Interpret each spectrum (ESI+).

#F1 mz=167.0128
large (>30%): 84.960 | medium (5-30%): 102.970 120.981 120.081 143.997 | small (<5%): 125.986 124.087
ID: Likely inorganic or metal-containing ion. Confidence 0.80. Observed at 441 s.

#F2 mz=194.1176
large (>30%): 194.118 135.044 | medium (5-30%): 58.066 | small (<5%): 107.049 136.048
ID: Mass differences fit C3H9N to 135.044. [M]+ of C11H16NO2; best candidate, uncertain: (4-carboxyphenyl)methyl-trimethylazanium, C[N+](C)(C)Cc1ccc(C(=O)O)cc1. Confidence 0.58. Observed at 441 s.
Candidates for C11H16NO2 [M]+, with the chance of each: (4-carboxyphenyl)methyl-trimethylazanium, C[N+](C)(C)Cc1ccc(C(=O)O)cc1 0.58 | (3-carboxyphenyl)methyl-trimethylazanium, C[N+](C)(C)Cc1cccc(C(=O)O)c1 0.06 | none of these 0.36

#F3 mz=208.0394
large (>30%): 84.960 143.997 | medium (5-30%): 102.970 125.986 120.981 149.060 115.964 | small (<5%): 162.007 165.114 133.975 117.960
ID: Probably not a sample metabolite as such: calcium adduct ion, CaC7H10N3O2+. Confidence 0.80. Observed at 443 s.

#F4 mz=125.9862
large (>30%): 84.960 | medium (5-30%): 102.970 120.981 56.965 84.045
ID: Probably not a sample metabolite as such: calcium adduct ion, CaC3H4NO2+. Confidence 0.65. Observed at 443 s.

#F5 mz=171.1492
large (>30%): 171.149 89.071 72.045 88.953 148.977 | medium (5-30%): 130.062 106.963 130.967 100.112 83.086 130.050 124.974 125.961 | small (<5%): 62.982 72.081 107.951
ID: Likely formula C9H18N2O ([M+H]+, ion C9H19N2O+). Observed at 443 s.

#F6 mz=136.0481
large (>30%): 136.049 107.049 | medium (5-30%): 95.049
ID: Best ion formula, uncertain: C4H7N3NaO+. This ion alone may not settle the call. Observed at 445 s.

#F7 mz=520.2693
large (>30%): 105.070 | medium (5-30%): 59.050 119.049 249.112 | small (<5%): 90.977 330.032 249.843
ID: By mass alone: 105.070 C8H9+, 59.050 C3H7O+. No confident formula. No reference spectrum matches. Observed at 446 s.

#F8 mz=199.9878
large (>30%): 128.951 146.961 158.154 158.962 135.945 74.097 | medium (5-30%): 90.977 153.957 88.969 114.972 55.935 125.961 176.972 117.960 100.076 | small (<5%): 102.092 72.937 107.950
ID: Probably not a sample metabolite as such: iron adduct ion, FeC5H8N2O3+. Confidence 0.93. Observed at 447 s.

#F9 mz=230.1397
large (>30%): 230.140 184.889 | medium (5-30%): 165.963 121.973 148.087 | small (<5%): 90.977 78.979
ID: Best ion formula, uncertain: C12H16N5+. This ion alone may not settle the call. Observed at 447 s.

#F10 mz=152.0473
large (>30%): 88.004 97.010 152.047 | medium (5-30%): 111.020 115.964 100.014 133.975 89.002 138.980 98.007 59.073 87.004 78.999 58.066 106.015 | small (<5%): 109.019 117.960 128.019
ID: Best ion formula, uncertain: C6H11KNO+. This ion alone may not settle the call. Much of the strong signal is not assigned to this ion. Observed at 448 s.

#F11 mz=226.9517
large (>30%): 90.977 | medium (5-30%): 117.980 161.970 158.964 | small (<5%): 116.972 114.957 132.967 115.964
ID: Likely inorganic or metal-containing ion. Confidence 0.80. Observed at 449 s.

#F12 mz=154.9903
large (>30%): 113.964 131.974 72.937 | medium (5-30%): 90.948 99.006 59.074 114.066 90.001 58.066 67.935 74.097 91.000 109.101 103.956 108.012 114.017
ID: Likely inorganic or metal-containing ion. Confidence 0.80. Observed at 449 s.

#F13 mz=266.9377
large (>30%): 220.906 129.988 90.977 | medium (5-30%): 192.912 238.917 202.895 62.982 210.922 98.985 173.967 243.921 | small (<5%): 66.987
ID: Likely inorganic or metal-containing ion. Confidence 0.80. Observed at 450 s.

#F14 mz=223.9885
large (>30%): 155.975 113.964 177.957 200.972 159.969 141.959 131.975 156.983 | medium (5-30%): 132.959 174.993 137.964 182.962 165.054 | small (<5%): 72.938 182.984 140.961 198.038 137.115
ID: Likely inorganic or metal-containing ion. Confidence 0.80. Observed at 451 s.

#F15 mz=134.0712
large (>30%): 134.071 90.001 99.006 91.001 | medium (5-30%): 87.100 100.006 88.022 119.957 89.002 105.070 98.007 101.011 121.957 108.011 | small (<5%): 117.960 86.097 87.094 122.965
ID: Best ion formula, uncertain: C7H8N3+. This scan alone may not settle the call. Much of the strong signal is not assigned to this ion. Observed at 451 s.
